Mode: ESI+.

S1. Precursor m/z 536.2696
83.0856 148 <C6H11+>, 97.1010 120 <C7H13+>, 99.0442 74 <C5H7O2+>, 101.0600 74 <C5H9O2+>, 107.0854 74 <C8H11+>, 111.0441 141 <C6H7O2+>, 111.0805 115 <C7H11O+>, 125.0960 249 <C8H13O+>, 129.0545 119 <C6H9O3+>, 143.0703 118 <C7H11O3+>, 167.0698 74 <C9H11O3+>, 175.0966 201 <C8H15O4+>, 185.0808 328 <C9H13O4+>, 189.1120 299 <C9H17O4+>, 203.0910 131 <C9H15O5+>, 213.1119 303 <C11H17O4+>, 227.1276 999 <C12H19O4+>, 245.1378 231 <C12H21O5+>, 331.1384 186 <C15H23O8+>, 345.1546 143 <C16H25O8+>, 355.1748 240 <C18H27O7+>, 359.1700 74 <C17H27O8+>, 369.1900 173 <C19H29O7+>, 373.1855 570 <C18H29O8+>, 387.2010 676 <C19H31O8+>, 419.2433 90, 477.2855 76, 517.3240 75
Call: Ion formula probably C24H42NO12+. RT = 284 s

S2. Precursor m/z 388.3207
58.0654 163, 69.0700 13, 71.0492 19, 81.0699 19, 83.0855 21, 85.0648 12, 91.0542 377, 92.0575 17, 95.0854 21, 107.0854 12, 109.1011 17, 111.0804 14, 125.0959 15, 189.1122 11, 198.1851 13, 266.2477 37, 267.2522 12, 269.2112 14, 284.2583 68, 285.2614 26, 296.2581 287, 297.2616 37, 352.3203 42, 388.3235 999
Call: Ranked ion formulas (unconfirmed): C25H42NO2+ (85% of fragment height). The first would be C25H41NO2 as [M+H]+. Under C25H42NO2+: fragments: 296.2581 C18H34NO2+, 284.2583 C17H34NO2+, 266.2477 C17H32NO+, 109.1011 C8H13+, 95.0854 C7H11+, 91.0542 C7H7+, 83.0855 C6H11+, 81.0699 C6H9+, 71.0492 C4H7O+, 58.0654 C3H8N+. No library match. RT = 290 s

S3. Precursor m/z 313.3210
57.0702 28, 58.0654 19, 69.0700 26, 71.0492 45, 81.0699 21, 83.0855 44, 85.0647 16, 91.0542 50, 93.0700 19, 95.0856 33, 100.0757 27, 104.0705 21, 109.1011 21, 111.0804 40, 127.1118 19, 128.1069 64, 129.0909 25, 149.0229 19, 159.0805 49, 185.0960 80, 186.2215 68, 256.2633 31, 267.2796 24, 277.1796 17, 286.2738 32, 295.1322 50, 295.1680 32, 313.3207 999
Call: Mass differences fit C2H6O to 267.2796. By mass alone: 128.1069 C7H14NO+, 127.1118 C8H15O+, 111.0804 C7H11O+, 109.1011 C8H13+, 104.0705 C4H10NO2+, 100.0757 C5H10NO+, 95.0856 C7H11+, 93.0700 C7H9+, 91.0542 C7H7+, 85.0647 C5H9O+, 83.0855 C6H11+, 81.0699 C6H9+, 71.0492 C4H7O+, 69.0700 C5H9+, 58.0654 C3H8N+, 57.0702 C4H9+. Commonly read as 91.0542 (benzyl or tropylium), though other structures fit. Formula: undetermined. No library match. RT = 290 s

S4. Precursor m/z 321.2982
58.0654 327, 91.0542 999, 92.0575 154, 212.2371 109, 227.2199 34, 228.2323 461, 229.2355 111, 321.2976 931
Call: The ion is C21H38NO+. The selected precursor is its M+1 isotope peak. Estimated probability 0.94. RT = 290 s

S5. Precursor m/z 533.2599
55.0537 52 <C4H7+>, 83.0845 214 <C6H11+>, 101.0597 83 <C5H9O2+>, 111.0440 101 <C6H7O2+>, 111.0804 170 <C7H11O+>, 125.0960 108 <C8H13O+>, 129.0545 73 <C6H9O3+>, 139.0752 98 <C8H11O2+>, 143.0701 93 <C7H11O3+>, 157.0858 141 <C8H13O3+>, 175.0964 365 <C8H15O4+>, 185.0807 192 <C9H13O4+>, 189.1121 113 <C9H17O4+>, 199.0964 124 <C10H15O4+>, 203.0910 55 <C9H15O5+>, 213.1119 999 <C11H17O4+>, 214.1151 57, 227.1275 229 <C12H19O4+>, 231.1220 200 <C11H19O5+>, 245.1373 55 <C12H21O5+>, 341.1588 64 <C17H25O7+>, 351.1789 55 <C19H27O6+>, 359.1699 208 <C17H27O8+>, 369.1905 396 <C19H29O7+>, 373.1846 66 <C18H29O8+>, 387.2010 373 <C19H31O8+>, 497.2354 81, 515.2599 69
Call: Ion formula probably C25H41O12+. Estimated probability 0.55. RT = 292 s

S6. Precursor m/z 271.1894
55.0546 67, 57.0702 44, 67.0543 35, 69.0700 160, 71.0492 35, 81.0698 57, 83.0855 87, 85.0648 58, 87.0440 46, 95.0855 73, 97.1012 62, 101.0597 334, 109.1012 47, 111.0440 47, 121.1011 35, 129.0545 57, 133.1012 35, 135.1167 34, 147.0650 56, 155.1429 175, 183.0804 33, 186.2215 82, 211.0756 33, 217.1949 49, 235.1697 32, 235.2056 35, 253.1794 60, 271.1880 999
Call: Mass differences fit H2O to 253.1794. Ranked ion formulas (unconfirmed): C15H27O4+ (87% of fragment height). The first would be C15H26O4 as [M+H]+. Under C15H27O4+: fragment formulas: 253.1794 C15H25O3+, 235.1697 C15H23O2+, 155.1429 C10H19O+, 147.0650 C6H11O4+, 135.1167 C10H15+, 133.1012 C10H13+, 129.0545 C6H9O3+, 121.1011 C9H13+, 111.0440 C6H7O2+, 109.1012 C8H13+, 101.0597 C5H9O2+, 97.1012 C7H13+, 95.0855 C7H11+, 87.0440 C4H7O2+, 85.0648 C5H9O+, 83.0855 C6H11+, 81.0698 C6H9+, 71.0492 C4H7O+, 69.0700 C5H9+, 67.0543 C5H7+, 57.0702 C4H9+, 55.0546 C4H7+. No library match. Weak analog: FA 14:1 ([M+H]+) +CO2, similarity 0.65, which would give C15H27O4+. RT = 293 s

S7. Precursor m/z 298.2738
57.0701 6 <C4H9+>, 58.0654 115 <C3H8N+>, 107.0490 22 <C7H7O+>, 108.0523 11, 158.1173 31 <C8H16NO2+>, 298.2735 999 <C18H36NO2+ (precursor)>
Call: C18H36NO2+; most likely C18H35NO2 as [M+H]+. No structure assigned. Estimated probability 0.79. RT = 293 s

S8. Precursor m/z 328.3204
67.0543 23 <C5H7+>, 69.0699 24 <C5H9+>, 71.0491 39 <C4H7O+>, 71.0855 17 <C5H11+>, 81.0699 37 <C6H9+>, 83.0854 23 <C6H11+>, 85.0647 62 <C5H9O+>, 95.0854 37 <C7H11+>, 97.0647 114 <C6H9O+>, 97.1010 23 <C7H13+>, 99.0804 21 <C6H11O+>, 107.0854 42 <C8H11+>, 109.1012 23 <C8H13+>, 125.0596 99, 125.0960 62 <C8H13O+>, 127.1116 172 <C8H15O+>, 139.0753 20, 143.0701 190, 143.1065 82 <C8H15O2+>, 155.1428 152 <C10H19O+>, 156.1463 22, 186.2214 108 <C12H28N+>, 270.2788 159 <C17H36NO+ (loss of C3H6O)>, 271.2823 17, 293.2089 23, 311.1270 31, 311.1632 28, 328.3204 999 <C20H42NO2+ (precursor)>
Call: Ion formula probably C20H42NO2+. Estimated probability 0.76. RT = 294 s

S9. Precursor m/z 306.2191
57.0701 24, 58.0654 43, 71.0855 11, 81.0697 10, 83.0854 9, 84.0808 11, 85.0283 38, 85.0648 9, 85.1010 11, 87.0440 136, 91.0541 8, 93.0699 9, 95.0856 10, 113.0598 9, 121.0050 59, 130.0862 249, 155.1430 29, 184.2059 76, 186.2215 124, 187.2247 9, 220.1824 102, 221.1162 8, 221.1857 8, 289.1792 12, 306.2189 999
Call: By mass alone: 155.1430 C10H19O+, 130.0862 C6H12NO2+, 87.0440 C4H7O2+, 85.0283 C4H5O2+, 58.0654 C3H8N+, 57.0701 C4H9+. Ranked ion formulas (unconfirmed): C16H33ClNO2+ (97% of fragment height). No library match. RT = 295 s

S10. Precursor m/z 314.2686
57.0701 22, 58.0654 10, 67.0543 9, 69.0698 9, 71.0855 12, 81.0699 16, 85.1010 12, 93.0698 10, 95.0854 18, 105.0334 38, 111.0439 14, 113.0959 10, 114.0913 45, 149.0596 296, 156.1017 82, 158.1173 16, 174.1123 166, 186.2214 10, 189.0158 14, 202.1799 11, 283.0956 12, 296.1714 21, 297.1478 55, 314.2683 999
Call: Ion formula probably C18H36NO3+. RT = 296 s

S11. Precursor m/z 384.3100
67.0544 44 <C5H7+>, 69.0700 29 <C5H9+>, 71.0491 31 <C4H7O+>, 81.0700 39 <C6H9+>, 83.0855 69 <C6H11+>, 85.0648 69 <C5H9O+>, 95.0491 30 <C6H7O+>, 95.0855 95 <C7H11+>, 97.1012 34 <C7H13+>, 99.0441 29 <C5H7O2+>, 107.0856 42 <C8H11+>, 109.1012 47 <C8H13+>, 111.0804 42 <C7H11O+>, 125.0962 50 <C8H13O+>, 135.0804 35 <C9H11O+>, 139.0753 86 <C8H11O2+>, 141.0547 29 <C7H9O3+>, 153.0909 319 <C9H13O2+>, 155.1430 70 <C10H19O+>, 163.0754 27 <C10H11O2+>, 167.1069 31 <C10H15O2+>, 181.0858 401 <C10H13O3+>, 186.2215 106 <C12H28N+>, 189.1118 36 <C9H17O4+>, 199.0965 167 <C10H15O4+>, 200.2010 45 <C12H26NO+>, 367.1490 31, 384.3100 999 <C22H42NO4+ (precursor)>
Call: Ion formula probably C22H42NO4+. Estimated probability 0.81. RT = 297 s

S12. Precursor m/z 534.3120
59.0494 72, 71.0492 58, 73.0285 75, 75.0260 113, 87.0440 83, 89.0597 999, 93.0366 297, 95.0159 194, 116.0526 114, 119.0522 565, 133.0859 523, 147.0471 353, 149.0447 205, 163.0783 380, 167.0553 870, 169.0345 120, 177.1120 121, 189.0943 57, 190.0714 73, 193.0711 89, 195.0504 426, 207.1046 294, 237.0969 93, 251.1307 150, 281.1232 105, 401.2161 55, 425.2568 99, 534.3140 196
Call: By mass alone: 149.0447 C5H9O5+, 133.0859 C6H13O3+, 89.0597 C4H9O2+, 87.0440 C4H7O2+, 73.0285 C3H5O2+, 71.0492 C4H7O+, 59.0494 C3H7O+. Commonly read as 133.0859 (polyethylene glycol unit), 89.0597 (polyethylene glycol unit), though other structures fit. Formula: undetermined. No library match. RT = 297 s

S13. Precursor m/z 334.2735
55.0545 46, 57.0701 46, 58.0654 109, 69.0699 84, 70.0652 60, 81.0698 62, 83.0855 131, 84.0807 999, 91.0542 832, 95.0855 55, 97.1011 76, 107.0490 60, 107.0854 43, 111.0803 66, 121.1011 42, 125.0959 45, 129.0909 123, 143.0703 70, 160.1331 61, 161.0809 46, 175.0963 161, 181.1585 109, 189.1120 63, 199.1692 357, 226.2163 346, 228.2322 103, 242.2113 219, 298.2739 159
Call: Ranked ion formulas (unconfirmed): C21H36NO2+ (89% of fragment height). The first would be C21H35NO2 as [M+H]+. Under C21H36NO2+: assigned ions: 242.2113 C14H28NO2+, 228.2322 C14H30NO+, 226.2163 C14H28NO+, 199.1692 C12H23O2+, 181.1585 C12H21O+, 160.1331 C8H18NO2+, 129.0909 C7H13O2+, 125.0959 C8H13O+, 121.1011 C9H13+, 111.0803 C7H11O+, 107.0854 C8H11+, 107.0490 C7H7O+, 97.1011 C7H13+, 95.0855 C7H11+, 91.0542 C7H7+, 84.0807 C5H10N+, 83.0855 C6H11+, 81.0698 C6H9+, 70.0652 C4H8N+, 69.0699 C5H9+, 58.0654 C3H8N+, 57.0701 C4H9+, 55.0545 C4H7+. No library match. RT = 298 s

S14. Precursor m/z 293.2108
71.0491 404 <C4H7O+>, 81.0698 343 <C6H9+>, 93.0699 284 <C7H9+>, 95.0491 355 <C6H7O+>, 95.0855 441 <C7H11+>, 99.0440 300 <C5H7O2+>, 99.0804 320 <C6H11O+>, 105.0699 253 <C8H9+>, 107.0855 543 <C8H11+>, 109.0649 258 <C7H9O+>, 109.1012 345 <C8H13+>, 119.0854 291 <C9H11+>, 121.1011 222 <C9H13+>, 123.0804 330 <C8H11O+>, 125.0961 324 <C8H13O+>, 127.1118 532 <C8H15O+>, 133.1012 260 <C10H13+>, 135.0805 259 <C9H11O+>, 135.1168 253 <C10H15+>, 147.1167 238 <C11H15+>, 149.0959 300 <C10H13O+>, 151.1117 467 <C10H15O+>, 155.1066 399 <C9H15O2+>, 189.1272 271 <C13H17O+>, 193.1588 269 <C13H21O+>, 275.1655 405, 275.2015 619, 293.2122 999 <C18H29O3+ (precursor)>
Call: The ion is C18H29O3+. Estimated probability 1.00. RT = 299 s

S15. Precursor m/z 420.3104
58.0654 214, 81.0699 27 <C6H9+>, 91.0542 496 <C7H7+>, 92.0577 24, 95.0856 32 <C7H11+>, 97.0649 21 <C6H9O+>, 107.0854 22 <C8H11+>, 109.1010 23 <C8H13+>, 111.0805 19, 123.1170 20 <C9H15+>, 125.0958 29 <C8H13O+>, 134.0964 102, 135.1043 147, 238.2528 24 <C16H32N+>, 240.2685 113 <C16H34N+>, 256.2639 33 <C16H34NO+>, 268.2274 28 <C16H30NO2+>, 328.2481 138 <C18H34NO4+ (loss of C7H8)>, 330.3153 245 <C23H40N+ (loss of C2H2O4)>, 331.3185 40, 332.3309 87 <C23H42N+ (loss of C2O4)>, 346.2745 20 <C22H36NO2+ (loss of C3H6O2)>, 348.3258 256 <C23H42NO+ (loss of C2O3)>, 349.3291 50, 360.2900 55 <C23H38NO2+ (loss of C2H4O2)>, 361.2345 22, 376.3210 88 <C24H42NO2+ (loss of CO2)>, 420.3120 999 <C25H42NO4+ (precursor)>
Call: Ion formula probably C25H42NO4+. The call may need more than this one scan. Estimated probability 0.64. RT = 300 s

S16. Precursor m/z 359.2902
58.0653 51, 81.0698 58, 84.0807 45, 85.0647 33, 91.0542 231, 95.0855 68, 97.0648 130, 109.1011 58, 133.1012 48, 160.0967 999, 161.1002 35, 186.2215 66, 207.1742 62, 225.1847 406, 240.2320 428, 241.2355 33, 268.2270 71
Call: Ranked ion formulas (unconfirmed): C19H39N2O4+ (90% of fragment height). The first would be C19H38N2O4 as [M+H]+. Under C19H39N2O4+: peaks explained: 268.2270 C16H30NO2+, 240.2320 C15H30NO+, 225.1847 C14H25O2+, 186.2215 C12H28N+, 160.0967 C7H14NO3+, 133.1012 C10H13+, 109.1011 C8H13+, 97.0648 C6H9O+, 95.0855 C7H11+, 91.0542 C7H7+, 84.0807 C5H10N+, 81.0698 C6H9+, 58.0653 C3H8N+. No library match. RT = 301 s

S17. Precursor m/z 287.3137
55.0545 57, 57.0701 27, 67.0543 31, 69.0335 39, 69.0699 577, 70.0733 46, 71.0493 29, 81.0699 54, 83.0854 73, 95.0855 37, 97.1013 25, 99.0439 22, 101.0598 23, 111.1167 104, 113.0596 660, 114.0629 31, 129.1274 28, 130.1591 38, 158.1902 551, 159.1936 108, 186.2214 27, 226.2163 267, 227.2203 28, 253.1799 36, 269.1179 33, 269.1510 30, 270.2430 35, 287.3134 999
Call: By mass alone: 83.0854 C6H11+, 81.0699 C6H9+, 69.0699 C5H9+, 69.0335 C4H5O+, 55.0545 C4H7+. Formula: undetermined. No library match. RT = 302 s

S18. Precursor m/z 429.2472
55.0545 163 <C4H7+>, 59.0494 117 <C3H7O+>, 67.0542 110 <C5H7+>, 69.0699 202 <C5H9+>, 81.0699 256 <C6H9+>, 83.0855 275 <C6H11+>, 91.0542 237 <C7H7+>, 93.0698 146 <C7H9+>, 95.0855 169 <C7H11+>, 97.0648 156 <C6H9O+>, 97.1012 464 <C7H13+>, 107.0855 203 <C8H11+>, 111.0805 147 <C7H11O+>, 121.1011 335 <C9H13+>, 125.0960 572 <C8H13O+>, 135.1168 112 <C10H15+>, 139.1117 382 <C9H15O+>, 175.0966 101 <C8H15O4+>, 189.1122 380 <C9H17O4+>, 203.1277 316 <C10H19O4+>, 227.1275 198 <C12H19O4+>, 238.2527 101, 241.1432 179 <C13H21O4+>, 330.3155 681, 331.3188 262, 384.3470 156, 411.2379 178 <C22H35O7+ (loss of H2O)>, 429.2475 999 <C22H37O8+ (precursor)>
Call: The ion is C22H37O8+. Estimated probability 0.98. RT = 302 s

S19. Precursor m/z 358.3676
55.0538 10 <C4H7+>, 67.0535 14 <C5H7+>, 69.0691 20 <C5H9+>, 71.0484 24 <C4H7O+>, 81.0698 54 <C6H9+>, 83.0855 19 <C6H11+>, 85.0647 29 <C5H9O+>, 87.0440 13 <C4H7O2+>, 95.0854 63 <C7H11+>, 97.1012 10 <C7H13+>, 99.0804 7 <C6H11O+>, 101.0596 20 <C5H9O2+>, 109.1011 10 <C8H13+>, 137.1324 11 <C10H17+>, 155.1428 72 <C10H19O+>, 156.1463 41, 173.0809 8, 184.2057 7 <C12H26N+>, 186.2215 78 <C12H28N+>, 200.2008 22 <C12H26NO+>, 201.2042 28, 202.2173 12 <C12H28NO+>, 203.2202 7, 256.2281 21, 286.2738 32 <C17H36NO2+ (loss of C5H12)>, 300.2890 9 <C18H38NO2+ (loss of C4H10)>, 341.1781 6, 358.3671 999 <C22H48NO2+ (precursor)>
Call: Ion formula probably C22H48NO2+. Estimated probability 0.77. RT = 306 s

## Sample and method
Source given for the study: built environment
Instrument: Q Exactive
Material: plastic surface swab
Setting: research building
Surface location: water_fountain
Extract: 50% ethanol
Method: C18 positive ESI Q Exactive Plus
Study: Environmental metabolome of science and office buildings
